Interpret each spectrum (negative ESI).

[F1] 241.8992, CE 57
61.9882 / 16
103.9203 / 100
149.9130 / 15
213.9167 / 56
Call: Reads as inorganic or metal-containing ion. Confidence 0.80. Elutes at 5.8 min.

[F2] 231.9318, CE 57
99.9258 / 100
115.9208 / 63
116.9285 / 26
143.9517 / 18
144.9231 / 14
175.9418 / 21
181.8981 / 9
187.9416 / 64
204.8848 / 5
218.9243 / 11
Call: Reads as inorganic or metal-containing ion. Confidence 0.80. Elutes at 5.8 min.

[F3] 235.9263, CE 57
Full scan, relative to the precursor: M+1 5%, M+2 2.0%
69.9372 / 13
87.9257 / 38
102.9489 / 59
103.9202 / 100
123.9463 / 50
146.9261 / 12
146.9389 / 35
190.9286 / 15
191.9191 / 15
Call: Reads as inorganic or metal-containing ion. Confidence 0.80. Elutes at 5.8 min.

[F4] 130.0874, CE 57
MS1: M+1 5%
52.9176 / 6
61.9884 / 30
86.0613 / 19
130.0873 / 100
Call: Tentative composition C6H12NO2-. Elutes at 5.9 min.

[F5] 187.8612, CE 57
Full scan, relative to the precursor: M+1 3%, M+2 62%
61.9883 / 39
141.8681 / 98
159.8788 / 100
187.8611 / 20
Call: Reads as inorganic or metal-containing ion. Confidence 0.80. Elutes at 5.9 min.

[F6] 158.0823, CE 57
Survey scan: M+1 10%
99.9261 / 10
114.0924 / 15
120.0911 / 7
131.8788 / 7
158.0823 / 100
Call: C7H12NO3-; most likely C7H13NO3 as [M-H]-. No structure assigned. Elutes at 5.9 min.

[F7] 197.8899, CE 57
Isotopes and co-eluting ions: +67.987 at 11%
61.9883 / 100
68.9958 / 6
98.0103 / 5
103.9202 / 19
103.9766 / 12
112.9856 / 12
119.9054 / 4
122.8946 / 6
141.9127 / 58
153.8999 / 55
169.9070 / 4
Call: Reads as inorganic or metal-containing ion. Confidence 0.80. Elutes at 5.9 min.

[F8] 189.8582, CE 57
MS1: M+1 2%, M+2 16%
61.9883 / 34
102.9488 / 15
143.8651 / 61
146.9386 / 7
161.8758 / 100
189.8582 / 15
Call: Reads as inorganic or metal-containing ion. Confidence 0.80. Elutes at 5.9 min.

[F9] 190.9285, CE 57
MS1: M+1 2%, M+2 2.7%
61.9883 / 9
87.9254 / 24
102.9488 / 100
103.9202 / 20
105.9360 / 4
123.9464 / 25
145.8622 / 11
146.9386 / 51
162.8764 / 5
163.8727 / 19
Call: Reads as inorganic or metal-containing ion. Confidence 0.80. Elutes at 5.9 min.

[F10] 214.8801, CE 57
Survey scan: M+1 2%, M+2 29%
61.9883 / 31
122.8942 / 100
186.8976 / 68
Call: Reads as inorganic or metal-containing ion. Confidence 0.80. Elutes at 5.9 min.

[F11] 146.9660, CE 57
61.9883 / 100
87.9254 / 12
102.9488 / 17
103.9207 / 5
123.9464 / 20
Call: Reads as inorganic or metal-containing ion. This scan alone may not settle the call. Confidence 0.78. Elutes at 5.9 min.

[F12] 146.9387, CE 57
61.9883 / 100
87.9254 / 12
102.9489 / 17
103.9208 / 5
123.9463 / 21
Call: Reads as inorganic or metal-containing ion. Confidence 0.80. The spectrum may be mixed. Elutes at 5.9 min.

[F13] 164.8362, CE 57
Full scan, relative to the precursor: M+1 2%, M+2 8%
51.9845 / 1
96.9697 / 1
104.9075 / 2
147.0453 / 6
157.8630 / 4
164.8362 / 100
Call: Reads as inorganic or metal-containing ion. This scan alone may not settle the call. Confidence 0.78. Elutes at 5.9 min.

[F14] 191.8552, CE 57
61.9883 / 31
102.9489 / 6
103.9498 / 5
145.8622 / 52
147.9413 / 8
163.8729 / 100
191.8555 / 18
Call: Reads as inorganic or metal-containing ion. Confidence 0.80. Elutes at 5.9 min.

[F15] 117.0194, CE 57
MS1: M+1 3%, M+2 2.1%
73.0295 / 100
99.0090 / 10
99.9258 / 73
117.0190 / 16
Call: Likely Succinic acid, O=C(O)CCC(=O)O (C4H6O4, [M-H]-). Confidence 0.75. Elutes at 5.9 min.
Peak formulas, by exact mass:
- 73.0295: C3H5O2-
- 99.0090: C4H3O3-
- 117.0190: precursor
Candidates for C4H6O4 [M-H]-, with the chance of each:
- Succinic acid, O=C(O)CCC(=O)O 0.75
- not listed 0.25

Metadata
Source given for the study: Eggerthella lenta
Mass spectrometer: Thermo Q Exactive HF hybrid Orbitrap
Sample: strain: c; time point: TP3; time: 44; sample: R_c_TP3i_2; arg group: R; material: Bacterial culture supernatant
Study: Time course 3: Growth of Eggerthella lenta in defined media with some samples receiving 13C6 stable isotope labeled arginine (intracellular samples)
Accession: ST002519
